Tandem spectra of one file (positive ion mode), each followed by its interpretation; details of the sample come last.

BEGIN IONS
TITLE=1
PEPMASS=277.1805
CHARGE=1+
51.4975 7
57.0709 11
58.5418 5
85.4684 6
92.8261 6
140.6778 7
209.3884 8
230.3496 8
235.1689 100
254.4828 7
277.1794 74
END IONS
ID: Ion formula probably C17H25O3+. A better scan would help confirm this. Eluted at 56.6 min.
Annotated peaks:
- 57.0709: C4H9+
- 235.1689: C15H23O2+
- 277.1794: C17H25O3+ precursor
Chance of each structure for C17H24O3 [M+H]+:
- CCC1(C)CCc2c(C)c(OC(C)=O)c(C)c(C)c2O1: 16%
- (2,6-ditert-butyl-4-formylphenyl) acetate, CC(=O)Oc1c(C(C)(C)C)cc(C=O)cc1C(C)(C)C: 10%
- [4-(3,5,5-trimethylhexanoyl)phenyl] acetate, CC(=O)Oc1ccc(C(=O)CC(C)CC(C)(C)C)cc1: 9%
- something else: 65%

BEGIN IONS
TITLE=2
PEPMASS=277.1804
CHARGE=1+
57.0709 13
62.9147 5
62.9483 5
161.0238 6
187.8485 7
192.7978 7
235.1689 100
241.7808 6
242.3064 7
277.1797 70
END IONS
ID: Ion formula probably C17H25O3+. Eluted at 56.6 min.
Annotated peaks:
- 57.0709: C4H9+
- 235.1689: C15H23O2+
- 277.1797: C17H25O3+ precursor
Chance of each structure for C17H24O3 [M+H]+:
- (2,6-ditert-butyl-4-formylphenyl) acetate, CC(=O)Oc1c(C(C)(C)C)cc(C=O)cc1C(C)(C)C: 10%
- (2,4-ditert-butyl-6-formylphenyl) acetate, CC(=O)Oc1c(C=O)cc(C(C)(C)C)cc1C(C)(C)C: 5%
- C=C(C)Cc1c(O)cc(C(C)(C)C)c(OC(C)=O)c1C: 4%
- something else: 81%

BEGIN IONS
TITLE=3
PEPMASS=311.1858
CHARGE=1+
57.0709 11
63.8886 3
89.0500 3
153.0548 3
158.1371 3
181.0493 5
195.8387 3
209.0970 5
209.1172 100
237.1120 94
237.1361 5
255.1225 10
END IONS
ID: Likely formula C17H26O5 ([M+H]+, ion C17H27O5+). Eluted at 57.1 min.
Annotated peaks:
- 57.0709: C4H9+
- 181.0493: C9H9O4+
- 209.0970: C15H13O+
- 209.1172: C12H17O3+
- 237.1120: C13H17O4+
- 255.1225: C13H19O5+

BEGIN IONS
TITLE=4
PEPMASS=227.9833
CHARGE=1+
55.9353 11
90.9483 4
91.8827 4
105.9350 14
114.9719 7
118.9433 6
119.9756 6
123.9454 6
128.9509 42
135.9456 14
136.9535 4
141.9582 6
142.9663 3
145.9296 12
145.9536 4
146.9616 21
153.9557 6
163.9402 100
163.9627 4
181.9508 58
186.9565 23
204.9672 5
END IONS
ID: Reads as inorganic or metal-containing ion. Eluted at 57.5 min.

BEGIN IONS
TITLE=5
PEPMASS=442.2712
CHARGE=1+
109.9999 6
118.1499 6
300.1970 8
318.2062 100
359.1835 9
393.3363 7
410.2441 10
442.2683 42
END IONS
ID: Tentative formulas, best first: C25H36N3O4+ 0.30. Precursor loses CH4O to 410.2441. Eluted at 57.7 min.

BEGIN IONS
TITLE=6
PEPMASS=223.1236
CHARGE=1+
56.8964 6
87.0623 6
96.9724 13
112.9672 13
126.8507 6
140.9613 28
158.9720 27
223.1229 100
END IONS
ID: The ion is C15H15N2+. A better scan would help confirm this. Eluted at 58.3 min.

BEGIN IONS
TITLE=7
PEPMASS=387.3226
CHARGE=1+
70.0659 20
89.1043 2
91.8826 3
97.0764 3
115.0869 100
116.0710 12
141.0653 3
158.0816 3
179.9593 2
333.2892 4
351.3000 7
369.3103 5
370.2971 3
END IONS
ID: [M+H]+ of C21H42N2O4; a weak lead is 3-hydroxyhexadecanoyl ornithine, CCCCCCCCCCCCCC(O)CC(=O)NC(CCCN)C(=O)O or something close to it. Class: Carboxylic acids and derivatives. Eluted at 59.2 min.
Annotated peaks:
- 70.0659: C4H8N+
- 115.0869: C5H11N2O+
- 116.0710: C5H10NO2+
- 351.3000: C21H39N2O2+
- 369.3103: C21H41N2O3+
Chance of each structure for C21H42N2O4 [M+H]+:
- 3-hydroxyhexadecanoyl ornithine, CCCCCCCCCCCCCC(O)CC(=O)NC(CCCN)C(=O)O: 56%
- something else: 44%

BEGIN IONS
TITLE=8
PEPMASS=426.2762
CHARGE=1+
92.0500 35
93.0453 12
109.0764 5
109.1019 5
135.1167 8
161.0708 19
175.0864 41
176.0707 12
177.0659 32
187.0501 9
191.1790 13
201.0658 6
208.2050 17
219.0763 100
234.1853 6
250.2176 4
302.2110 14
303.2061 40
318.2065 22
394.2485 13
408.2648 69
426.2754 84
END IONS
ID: Tentative formulas, best first: C25H36N3O3+ 0.89. Top candidate: [M+H]+ of C25H35N3O3. Under C25H36N3O3+: peaks explained: 408.2648 C25H34N3O2+, 394.2485 C24H32N3O2+, 318.2065 C19H28NO3+, 303.2061 C18H27N2O2+, 302.2110 C19H28NO2+, 234.1853 C15H24NO+, 219.0763 C11H11N2O3+, 201.0658 C11H9N2O2+, 191.1790 C14H23+, 187.0501 C10H7N2O2+, 177.0659 C9H9N2O2+, 176.0707 C10H10NO2+, 175.0864 C10H11N2O+, 161.0708 C9H9N2O+, 135.1167 C10H15+, 109.1019 C8H13+, 109.0764 C6H9N2+, 93.0453 C5H5N2+, 92.0500 C6H6N+. Precursor loses H2O to 408.2648. Eluted at 59.9 min.

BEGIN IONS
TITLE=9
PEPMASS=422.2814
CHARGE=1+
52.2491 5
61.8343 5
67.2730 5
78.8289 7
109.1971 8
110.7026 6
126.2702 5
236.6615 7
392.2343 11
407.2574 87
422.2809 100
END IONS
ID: Ion formula probably C26H36N3O2+. A better scan would help confirm this. Eluted at 61.0 min.
Annotated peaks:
- 392.2343: C24H30N3O2+
- 407.2574: C25H33N3O2+•
- 422.2809: C26H36N3O2+ precursor
Chance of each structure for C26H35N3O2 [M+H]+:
- Mazapertine, CC(C)Oc1ccccc1N1CCN(Cc2cccc(C(=O)N3CCCCC3)c2)CC1: 21%
- CN(C)c1ccc2c(c1)CN(CC(=O)c1cc(C(C)(C)C)c(O)c(C(C)(C)C)c1)C2=N: 5%
- CCCC(C(=O)OC)c1c(C)nc2cc(C(C)(C)C)nn2c1-c1ccc(C(C)C)cc1: 3%
- something else: 71%

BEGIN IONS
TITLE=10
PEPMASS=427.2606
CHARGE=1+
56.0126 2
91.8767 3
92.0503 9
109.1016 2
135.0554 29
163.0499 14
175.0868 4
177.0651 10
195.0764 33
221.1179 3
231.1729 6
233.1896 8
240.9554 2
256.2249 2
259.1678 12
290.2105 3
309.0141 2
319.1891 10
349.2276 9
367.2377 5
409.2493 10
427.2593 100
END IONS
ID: Likely formula C25H34N2O4 ([M+H]+, ion C25H35N2O4+). Eluted at 61.2 min.
Annotated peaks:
- 56.0126: C2H2NO+
- 92.0503: C6H6N+
- 109.1016: C8H13+
- 135.0554: C7H7N2O+
- 163.0499: C8H7N2O2+
- 175.0868: C10H11N2O+
- 195.0764: C9H11N2O3+
- 221.1179: C13H17O3+
- 233.1896: C16H25O+
- 290.2105: C18H28NO2+
- 349.2276: C23H29N2O+
- 367.2377: C23H31N2O2+
- 409.2493: C25H33N2O3+
- 427.2593: C25H35N2O4+ precursor

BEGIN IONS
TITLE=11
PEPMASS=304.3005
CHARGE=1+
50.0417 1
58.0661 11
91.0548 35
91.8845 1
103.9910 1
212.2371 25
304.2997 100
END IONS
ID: Likely Benzododecinium, CCCCCCCCCCCC[N+](C)(C)Cc1ccccc1 or a close isomer (C21H38N, [M]+). Class: Benzene and substituted derivatives. Eluted at 61.5 min.
Annotated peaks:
- 58.0661: C3H8N+
- 91.0548: C7H7+
- 212.2371: C14H30N+
- 304.2997: C21H38N+ precursor
Chance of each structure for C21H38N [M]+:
- Benzododecinium, CCCCCCCCCCCC[N+](C)(C)Cc1ccccc1: 73%
- something else: 27%

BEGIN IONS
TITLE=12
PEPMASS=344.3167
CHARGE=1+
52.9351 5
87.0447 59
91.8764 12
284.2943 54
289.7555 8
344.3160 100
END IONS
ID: Likely formula C20H41NO3 ([M+H]+, ion C20H42NO3+). Eluted at 62.0 min.
Annotated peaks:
- 87.0447: C4H7O2+
- 284.2943: C18H38NO+
- 344.3160: C20H42NO3+ precursor
Chance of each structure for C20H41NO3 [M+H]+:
- CCCCCCCCCCCCCCN(CCO)CCOC(C)=O (in silico): 19%
- something else: 81%

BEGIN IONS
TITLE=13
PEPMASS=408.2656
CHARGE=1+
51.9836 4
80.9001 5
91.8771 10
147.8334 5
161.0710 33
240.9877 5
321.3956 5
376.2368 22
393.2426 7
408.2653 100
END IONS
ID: Ion formula probably C25H34N3O2+. A better scan would help confirm this. Eluted at 62.8 min.

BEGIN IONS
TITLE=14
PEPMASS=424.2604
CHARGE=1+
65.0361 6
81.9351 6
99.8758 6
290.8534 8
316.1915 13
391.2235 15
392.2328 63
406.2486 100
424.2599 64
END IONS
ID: Likely COC1=CC(c2ccc[nH]2)=NC1=Cc1ccc(CCCCCCCCCCC(=O)O)[nH]1 or a close isomer (C25H33N3O3, [M+H]+). Eluted at 62.9 min.
Annotated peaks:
- 316.1915: C19H26NO3+
- 392.2328: C24H30N3O2+
- 406.2486: C25H32N3O2+
- 424.2599: C25H34N3O3+ precursor
Chance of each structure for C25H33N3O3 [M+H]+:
- COC1=CC(c2ccc[nH]2)=NC1=Cc1ccc(CCCCCCCCCCC(=O)O)[nH]1: 71%
- something else: 29%

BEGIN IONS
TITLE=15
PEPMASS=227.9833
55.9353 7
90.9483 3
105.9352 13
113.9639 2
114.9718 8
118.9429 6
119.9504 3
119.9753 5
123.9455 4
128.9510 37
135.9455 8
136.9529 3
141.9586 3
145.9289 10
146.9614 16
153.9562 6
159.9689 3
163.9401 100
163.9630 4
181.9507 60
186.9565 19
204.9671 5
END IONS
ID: Reads as inorganic or metal-containing ion. Eluted at 63.0 min.

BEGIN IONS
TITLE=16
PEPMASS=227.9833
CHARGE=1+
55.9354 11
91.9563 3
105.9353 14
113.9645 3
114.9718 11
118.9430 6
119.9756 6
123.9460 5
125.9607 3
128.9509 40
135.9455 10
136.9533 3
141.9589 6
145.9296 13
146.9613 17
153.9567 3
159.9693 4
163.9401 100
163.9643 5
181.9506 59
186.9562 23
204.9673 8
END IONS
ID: Reads as inorganic or metal-containing ion. Eluted at 63.4 min.

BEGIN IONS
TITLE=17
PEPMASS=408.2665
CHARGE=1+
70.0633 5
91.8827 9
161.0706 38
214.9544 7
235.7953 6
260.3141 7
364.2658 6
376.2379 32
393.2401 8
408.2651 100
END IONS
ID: Ion formula probably C25H34N3O2+. Eluted at 63.6 min.
Annotated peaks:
- 161.0706: C9H9N2O+
- 376.2379: C24H30N3O+
- 393.2401: C24H31N3O2+•
- 408.2651: C25H34N3O2+ precursor

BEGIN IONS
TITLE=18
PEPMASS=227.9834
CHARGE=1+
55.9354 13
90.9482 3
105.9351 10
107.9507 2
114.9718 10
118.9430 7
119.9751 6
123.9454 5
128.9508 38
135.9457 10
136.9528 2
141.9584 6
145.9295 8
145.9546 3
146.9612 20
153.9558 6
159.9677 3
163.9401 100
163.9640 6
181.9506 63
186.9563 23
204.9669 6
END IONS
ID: Reads as inorganic or metal-containing ion. Eluted at 64.6 min.

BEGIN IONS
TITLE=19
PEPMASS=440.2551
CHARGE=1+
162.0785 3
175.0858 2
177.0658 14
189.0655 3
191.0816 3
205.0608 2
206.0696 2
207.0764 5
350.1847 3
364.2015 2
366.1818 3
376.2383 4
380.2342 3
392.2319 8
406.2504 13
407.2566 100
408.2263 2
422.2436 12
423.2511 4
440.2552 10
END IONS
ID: Ion formula probably C25H34N3O4+. A better scan would help confirm this. Eluted at 65.5 min.

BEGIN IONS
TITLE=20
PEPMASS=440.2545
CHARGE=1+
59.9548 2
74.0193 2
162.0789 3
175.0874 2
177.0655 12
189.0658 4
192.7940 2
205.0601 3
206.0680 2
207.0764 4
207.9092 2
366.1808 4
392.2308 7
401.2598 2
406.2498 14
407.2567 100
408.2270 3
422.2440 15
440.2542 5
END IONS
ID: Tentative formulas, best first: C25H34N3O4+ 0.88. Top candidate: [M+H]+ of C25H33N3O4. Under C25H34N3O4+: fragment formulas: 422.2440 C25H32N3O3+, 177.0655 C9H9N2O2+. Precursor loses H2O to 422.2440. Eluted at 67.6 min.

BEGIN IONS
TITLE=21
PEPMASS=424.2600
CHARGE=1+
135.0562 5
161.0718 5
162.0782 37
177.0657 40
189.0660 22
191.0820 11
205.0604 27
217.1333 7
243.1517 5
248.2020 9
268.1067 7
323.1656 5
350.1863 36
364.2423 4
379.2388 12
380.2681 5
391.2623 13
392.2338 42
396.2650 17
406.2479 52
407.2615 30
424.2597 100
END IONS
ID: The ion is C25H34N3O3+. A better scan would help confirm this. Eluted at 67.7 min.
Annotated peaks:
- 135.0562: C7H7N2O+
- 161.0718: C9H9N2O+
- 162.0782: C9H10N2O+•
- 177.0657: C9H9N2O2+
- 189.0660: C10H9N2O2+
- 191.0820: C10H11N2O2+
- 205.0604: C10H9N2O3+
- 217.1333: C13H17N2O+
- 248.2020: C16H26NO+
- 323.1656: C21H23O3+
- 350.1863: C21H24N3O2+
- 379.2388: C24H31N2O2+
- 392.2338: C24H30N3O2+
- 396.2650: C24H34N3O2+
- 406.2479: C25H32N3O2+
- 424.2597: C25H34N3O3+ precursor

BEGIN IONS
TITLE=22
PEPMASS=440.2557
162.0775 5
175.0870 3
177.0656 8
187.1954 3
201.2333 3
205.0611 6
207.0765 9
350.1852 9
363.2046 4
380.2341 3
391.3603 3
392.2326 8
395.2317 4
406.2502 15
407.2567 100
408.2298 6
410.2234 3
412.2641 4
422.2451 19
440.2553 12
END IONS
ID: Tentative formulas, best first: C25H34N3O4+ 0.70. Top candidate: [M+H]+ of C25H33N3O4. Under C25H34N3O4+: main product ions: 422.2451 C25H32N3O3+, 408.2298 C24H30N3O3+, 395.2317 C24H31N2O3+, 392.2326 C24H30N3O2+, 350.1852 C21H24N3O2+, 207.0765 C10H11N2O3+, 205.0611 C10H9N2O3+, 177.0656 C9H9N2O2+. Precursor loses H2O to 422.2451. Eluted at 68.3 min.

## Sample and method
Sample origin: Streptomyces coelicolor
Mass spectrometer: Diones UltiMate 3000
Preparation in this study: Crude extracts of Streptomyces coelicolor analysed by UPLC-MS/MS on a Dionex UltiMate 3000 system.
Study: Streptomyces data August 2019
